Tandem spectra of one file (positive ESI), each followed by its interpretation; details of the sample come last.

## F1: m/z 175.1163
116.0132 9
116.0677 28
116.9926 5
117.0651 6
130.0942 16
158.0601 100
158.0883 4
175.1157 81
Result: Mass differences fit CH3NO to 130.0942. By mass alone: 117.0651 C4H9N2O2+. Formula: undetermined. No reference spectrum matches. Retention time: 77 s. CE 12.

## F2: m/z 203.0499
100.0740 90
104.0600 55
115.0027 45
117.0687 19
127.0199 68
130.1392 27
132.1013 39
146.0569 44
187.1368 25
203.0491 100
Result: By mass alone: 117.0687 C9H9+. Formula: undetermined. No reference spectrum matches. Retention time: 77 s. CE 14.

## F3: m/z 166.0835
103.0535 7 C8H7+ loss of CH5NO2
120.0789 100 C8H10N+ loss of CH2O2
121.0811 14
166.0842 9 precursor
Result: The ion is C9H12NO2+. (p = 0.92). Retention time: 78 s. CE 11.
Ranked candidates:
  Cinnamic acid, O=C(O)C=Cc1ccccc1 as [M+NH4]+, p=0.30
  Phenylalanine, NC(Cc1ccccc1)C(=O)O as [M+H]+, p=0.08
  other, p=0.62

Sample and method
Organism or sample type: Homo sapiens
MS platform: Agilent 6550 QTOF
Method: RPLC positive mode
Material: follicular fluid
Run details: fertility status: Control; sample source: Follicular fluid
Title: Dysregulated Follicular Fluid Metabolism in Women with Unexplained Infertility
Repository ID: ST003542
